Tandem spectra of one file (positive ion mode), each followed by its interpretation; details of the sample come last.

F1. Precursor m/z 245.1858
strong (>30%): 86.0966 [C5H12N+]
medium (5-30%): 227.0840 226.1440 143.1071 [C8H15O2+] 95.0858 [C7H11+] 86.0602 [C4H8NO+]
weak (<5%): 208.1335 184.1339 132.1018 [C6H14NO2+] 125.0965 [C8H13O+] 104.1072 93.0700 84.0812 81.0702
Annotation: C12H25N2O3+; most likely C12H24N2O3 as [M+H]+. No structure assigned. Elutes at 142 s.
Ranked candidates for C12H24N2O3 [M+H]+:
  Leucylleucine, CC(C)CC(N)C(=O)NC(CC(C)C)C(=O)O (30%)
  H-Leu-Ile-OH, CCC(C)C(NC(=O)C(N)CC(C)C)C(=O)O (4%)
  H-Ile-Leu-OH, CCC(C)C(N)C(=O)NC(CC(C)C)C(=O)O (3%)
  something else (63%)

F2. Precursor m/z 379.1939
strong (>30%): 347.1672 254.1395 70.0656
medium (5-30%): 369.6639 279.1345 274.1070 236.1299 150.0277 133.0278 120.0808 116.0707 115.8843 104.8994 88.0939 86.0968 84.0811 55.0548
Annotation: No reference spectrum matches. No confident formula. Mass differences fit CH4O to 347.1672. Fragments with one fitting formula: 120.0808 C8H10N+, 116.0707 C5H10NO2+, 86.0968 C5H12N+, 84.0811 C5H10N+, 70.0656 C4H8N+, 55.0548 C4H7+. Commonly read as 70.0656 (proline immonium), though other structures fit. Elutes at 143 s.

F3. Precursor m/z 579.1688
strong (>30%): 579.1690 [C25H32NaO14+ (precursor)] 205.0475 [C9H10NaO4+]
medium (5-30%): 267.0834 [C11H16NaO6+] 167.0705 [C9H11O3+]
weak (<5%): 457.5085 397.3600 396.9336 335.0736 [C14H16NaO8+] 271.8914 264.2859 151.8745 147.8709 139.0383 [C7H7O3+] 127.0392 [C6H7O3+] 119.9718 84.9337
Annotation: C25H32NaO14+; most likely C25H32O14 as [M+Na]+. No structure assigned. Elutes at 144 s.
Ranked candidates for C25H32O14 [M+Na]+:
  COc1cc(C(=O)OCC2OC(Oc3c(OC)cc(C(O)C(O)CO)cc3OC)C(O)C(O)C2O)ccc1O (in silico) (13%)
  something else (87%)

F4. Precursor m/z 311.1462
strong (>30%): 311.1462 [C14H24NaO6+ (precursor)]
medium (5-30%): 293.1366 [C14H22NaO5+ (loss of H2O)] 267.1207 [C12H20NaO5+ (loss of C2H4O)] 211.0755 181.0857 [C10H13O3+] 89.0600 [C4H9O2+] 73.0286 [C3H5O2+]
weak (<5%): 294.1704 293.1858 292.1515 275.1055 253.0842 249.1104 [C12H18NaO4+ (loss of C2H6O2)] 225.1113 225.0917 225.0547 223.0956 212.0790 161.0974 149.0957 [C10H13O+] 140.1074 139.0386 [C7H7O3+] 137.0973 [C9H13O+] 136.0391 133.0860 [C6H13O3+] 127.1120 [C8H15O+] 126.0547 121.0647 [C8H9O+] 111.0805 [C7H11O+] 109.0647 [C7H9O+] 99.0439 [C5H7O2+] 95.0489 [C6H7O+] 93.0697 [C7H9+] 86.0959 84.0809 71.0495 [C4H7O+]
Annotation: Ion formula probably C14H24NaO6+. Elutes at 145 s.

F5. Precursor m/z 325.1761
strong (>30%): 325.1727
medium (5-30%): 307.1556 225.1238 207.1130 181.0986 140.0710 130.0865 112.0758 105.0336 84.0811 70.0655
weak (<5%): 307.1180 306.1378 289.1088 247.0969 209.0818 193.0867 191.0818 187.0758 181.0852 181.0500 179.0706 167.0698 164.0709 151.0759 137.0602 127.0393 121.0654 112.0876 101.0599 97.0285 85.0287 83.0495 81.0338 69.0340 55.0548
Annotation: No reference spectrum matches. No confident formula. Fragments with one fitting formula: 151.0759 C9H11O2+, 140.0710 C7H10NO2+, 137.0602 C8H9O2+, 130.0865 C6H12NO2+, 127.0393 C6H7O3+, 121.0654 C8H9O+, 112.0758 C6H10NO+, 101.0599 C5H9O2+, 97.0285 C5H5O2+, 85.0287 C4H5O2+, 84.0811 C5H10N+, 83.0495 C5H7O+, 81.0338 C5H5O+, 70.0655 C4H8N+, 69.0340 C4H5O+, 55.0548 C4H7+. Commonly read as 84.0811 (lysine or pipecolate immonium), 70.0655 (proline immonium), though other structures fit. Elutes at 145 s.

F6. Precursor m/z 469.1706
strong (>30%): 469.1691 [C20H30NaO11+ (precursor)] 232.0711 [C11H13NaO4+•]
medium (5-30%): 307.1176 [C16H19O6+] 259.0786 [C9H16NaO7+] 209.0810 [C11H13O4+] 193.0863 [C11H13O3+] 185.0424 [C6H10NaO5+] 181.0862 [C10H13O3+] 127.0393 [C6H7O3+] 113.0211 [C3H6NaO3+]
weak (<5%): 439.1576 438.1520 [C19H27NaO10+•] 325.1286 289.1066 275.0895 [C13H16NaO5+] 261.1123 [C15H17O4+] 257.0816 243.0851 239.0924 [C12H15O5+] 233.0757 217.0481 [C10H10NaO4+] 211.0963 203.0530 [C6H12NaO6+] 201.0367 [C6H10NaO6+] 181.0494 167.0706 157.0476 [C5H10NaO4+] 145.0498 141.0538 112.0136 99.0439 [C5H7O2+] 96.0183 95.0103 [C3H4NaO2+] 85.0287 [C4H5O2+] 83.0107 [C2H4NaO2+] 81.0338 [C5H5O+]
Annotation: Tentatively COc1cc(C=CCO)cc(OC)c1OC(CO)COC1OC(CO)C(O)C(O)C1O or a related isomer (C20H30O11, [M+Na]+). Elutes at 146 s.
Ranked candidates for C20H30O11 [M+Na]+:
  COc1cc(C=CCO)cc(OC)c1OC(CO)COC1OC(CO)C(O)C(O)C1O (59%)
  something else (41%)

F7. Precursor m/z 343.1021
strong (>30%): 181.0498 [C9H9O4+]
medium (5-30%): 325.0923 [C15H17O8+ (loss of H2O)] 155.0705 [C8H11O3+] 140.0469 109.0285 [C6H5O2+] 85.0286 [C4H5O2+] 81.0337 [C5H5O+]
weak (<5%): 199.0607 182.0534 171.0656 97.0286 69.0339 [C4H5O+]
Annotation: Tentatively COc1cc(C(=O)OCC2OC(O)C(O)C(O)C2O)cc(OC)c1O or a related isomer (C15H20O10, [M+H-H2O]+). Elutes at 147 s.
Ranked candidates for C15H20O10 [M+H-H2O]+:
  COc1cc(C(=O)OCC2OC(O)C(O)C(O)C2O)cc(OC)c1O (41%)
  Benzoic acid + 1O, 2MeO, O-Hex, COc1cc(C(=O)OC2OC(CO)C(O)C(O)C2O)cc(OC)c1O (5%)
  something else (54%)

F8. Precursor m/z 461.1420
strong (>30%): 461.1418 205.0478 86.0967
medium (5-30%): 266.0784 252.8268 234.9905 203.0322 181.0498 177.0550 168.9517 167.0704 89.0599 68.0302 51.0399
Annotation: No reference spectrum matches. No confident formula. Fragments with one fitting formula: 89.0599 C4H9O2+, 86.0967 C5H12N+. Commonly read as 86.0967 (leucine or isoleucine immonium), though other structures fit. Elutes at 147 s.

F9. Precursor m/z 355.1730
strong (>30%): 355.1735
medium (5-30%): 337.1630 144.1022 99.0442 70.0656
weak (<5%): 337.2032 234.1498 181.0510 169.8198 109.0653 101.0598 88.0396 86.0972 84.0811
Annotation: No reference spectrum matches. No confident formula. Mass differences fit H2O to 337.1630. Fragments with one fitting formula: 144.1022 C7H14NO2+, 109.0653 C7H9O+, 101.0598 C5H9O2+, 99.0442 C5H7O2+, 88.0396 C3H6NO2+, 86.0972 C5H12N+, 84.0811 C5H10N+, 70.0656 C4H8N+. Commonly read as 70.0656 (proline immonium), though other structures fit. Elutes at 147 s.

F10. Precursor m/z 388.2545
strong (>30%): 133.0861 [C6H13O3+] 89.0599 [C4H9O2+]
medium (5-30%): 371.2284 [C16H35O9+ (loss of NH3)] 177.1125 [C8H17O4+]
weak (<5%): 221.1388 107.0702 87.0443 [C4H7O2+]
Annotation: Likely Octaethylene glycol, OCCOCCOCCOCCOCCOCCOCCOCCO (C16H34O9, [M+NH4]+). Elutes at 148 s.
Ranked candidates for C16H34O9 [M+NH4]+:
  Octaethylene glycol, OCCOCCOCCOCCOCCOCCOCCOCCO (90%)
  something else (10%)

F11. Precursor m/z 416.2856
strong (>30%): 371.2281 [C16H35O9+ (loss of C2H7N)] 133.0861 [C6H13O3+] 89.0599 [C4H9O2+]
medium (5-30%): 181.0500 [C9H9O4+] 177.1126 [C8H17O4+]
weak (<5%): 416.2882 [C18H42NO9+ (precursor)] 327.2014 221.1386 167.0704 131.0703 130.0859 107.0701 104.1071 87.0443 86.0968 84.0808 72.0811
Annotation: C18H42NO9+; most likely C18H38O9 as [M+NH4]+. No structure assigned. Elutes at 148 s.
Ranked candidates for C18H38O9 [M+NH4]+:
  3,6,9,12,15,18,21,24-octaoxahexacosan-1-ol, CCOCCOCCOCCOCCOCCOCCOCCOCCO (41%)
  something else (59%)

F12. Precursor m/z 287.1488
strong (>30%): 173.0722 172.0608 167.0706 [C9H11O3+] 163.0759 137.0601 [C8H9O2+] 107.0492 [C7H7O+]
medium (5-30%): 268.1541 259.0714 213.1127 [C11H17O4+ (loss of C3H6O2)] 199.0772 195.1020 [C11H15O3+ (loss of C3H8O3)] 151.0395 [C8H7O3+] 144.0659 143.1076 [C8H15O2+] 135.0807 [C9H11O+] 132.0294 125.0960 [C8H13O+] 107.0858 [C8H11+] 86.0964 84.0807 83.0493 [C5H7O+] 70.0655
weak (<5%): 230.1186 211.0957 193.0521 188.0922 165.0550 124.1114 121.0649 [C8H9O+] 109.0647 [C7H9O+] 105.0703 [C8H9+] 87.0442 [C4H7O2+] 84.0448 81.0701 71.0494 69.0342
Annotation: C14H23O6+; most likely C14H22O6 as [M+H]+. No structure assigned. Elutes at 149 s.
Ranked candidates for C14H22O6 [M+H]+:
  COc1cc(CCCO)cc(OC)c1OC(CO)CO (28%)
  something else (72%)

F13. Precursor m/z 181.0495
strong (>30%): 181.0498 [C9H9O4+ (precursor)]
medium (5-30%): 171.0654 121.1013 121.0650 110.0364 [C6H6O2+•] 97.0650 [C6H9O+ (loss of C3O3)] 95.0493 [C6H7O+ (loss of C3H2O3)] 93.0700 [C7H9+ (loss of C2O4)] 85.0286 [C4H5O2+ (loss of C5H4O2)] 65.0390 [C5H5+]
weak (<5%): 172.0686 166.0629 163.1119 163.0756 154.0654 153.0547 [C8H9O3+ (loss of CO)] 149.0599 145.1016 142.0263 139.0392 [C7H7O3+ (loss of C2H2O)] 138.0313 [C7H6O3+•] 135.1168 135.0807 125.0599 [C7H9O2+ (loss of C2O2)] 123.0804 111.0443 [C6H7O2+ (loss of C3H2O2)] 108.0209 107.0857 99.0442 [C5H7O2+ (loss of C4H2O2)] 93.0336 [C6H5O+ (loss of C3H4O3)] 91.0543 [C7H7+ (loss of C2H2O4)] 82.0415 79.0544 [C6H7+] 69.0339 [C4H5O+] 67.0546 [C5H7+] 55.0184 [C3H3O+]
Annotation: Ion formula C9H9O4+; adduct and structure open. May be an in-source fragment. Elutes at 150 s.

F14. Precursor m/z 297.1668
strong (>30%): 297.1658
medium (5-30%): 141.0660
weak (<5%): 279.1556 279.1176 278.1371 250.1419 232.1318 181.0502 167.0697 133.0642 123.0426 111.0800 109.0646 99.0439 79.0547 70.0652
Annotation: Likely inorganic or metal-containing ion. A better scan would help confirm this. Elutes at 151 s.

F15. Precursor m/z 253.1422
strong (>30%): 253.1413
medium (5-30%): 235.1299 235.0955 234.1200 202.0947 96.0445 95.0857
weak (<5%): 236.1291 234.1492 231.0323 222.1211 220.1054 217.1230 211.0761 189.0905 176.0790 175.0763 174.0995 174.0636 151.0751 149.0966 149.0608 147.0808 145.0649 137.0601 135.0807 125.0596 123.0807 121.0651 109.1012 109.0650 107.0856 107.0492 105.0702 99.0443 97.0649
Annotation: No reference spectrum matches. No confident formula. Mass differences fit C6H10O4 to 107.0856. Fragments with one fitting formula: 149.0966 C10H13O+, 137.0601 C8H9O2+, 135.0807 C9H11O+, 125.0596 C7H9O2+, 123.0807 C8H11O+, 121.0651 C8H9O+, 109.1012 C8H13+, 109.0650 C7H9O+, 107.0856 C8H11+, 107.0492 C7H7O+, 105.0702 C8H9+, 99.0443 C5H7O2+, 97.0649 C6H9O+, 95.0857 C7H11+. Elutes at 151 s.

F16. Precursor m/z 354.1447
strong (>30%): 281.1286 [C17H17N2O2+ (loss of C2H3NO2)] 275.1180 [C18H15N2O+ (loss of CH5NO3)] 225.0875 [C10H13N2O4+] 163.0869 [C9H11N2O+] 152.0709 [C8H10NO2+] 150.0552 [C8H8NO2+] 130.0654 [C9H8N+]
medium (5-30%): 354.1483 [C19H20N3O4+ (precursor)] 310.1548 [C18H20N3O2+ (loss of CO2)] 293.1273 292.1448 [C18H18N3O+ (loss of CH2O3)] 280.1192 267.1137 [C16H15N2O2+ (loss of C3H5NO2)] 263.1185 [C17H15N2O+ (loss of C2H5NO3)] 249.1027 [C16H13N2O+] 207.0766 [C10H11N2O3+] 188.0706 [C11H10NO2+] 181.0977 [C9H13N2O2+] 159.0919 [C10H11N2+] 158.0838 136.0758 [C8H10NO+] 134.0604 [C8H8NO+] 70.0655 [C4H8N+]
weak (<5%): 335.1457 282.1319 279.1137 276.1215 205.0968 170.1176 161.0711 157.0763 153.0737 151.0586 131.0690 124.0758 [C7H10NO+] 112.0871
Annotation: C19H20N3O4+; most likely C19H19N3O4 as [M+H]+. No structure assigned. Elutes at 153 s.
Ranked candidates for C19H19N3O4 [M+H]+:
  Cc1ncc(CO)c(C2NC(C(=O)O)Cc3c2[nH]c2ccccc32)c1O (46%)
  Cc1ncc(CO)c(C=NC(Cc2c[nH]c3ccccc23)C(=O)O)c1O (9%)
  O=C(O)C1=CC(=CC=NC(Cc2c[nH]c3ccccc23)C(=O)O)CCN1 (3%)
  something else (42%)

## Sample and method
Organism or sample type: Homo sapiens
MS platform: Q Exactive
Extract: 50% ethanol
Material: feces
Swab type: S2
Method: C18 RP-UHPLC Q Exactive positive
Study: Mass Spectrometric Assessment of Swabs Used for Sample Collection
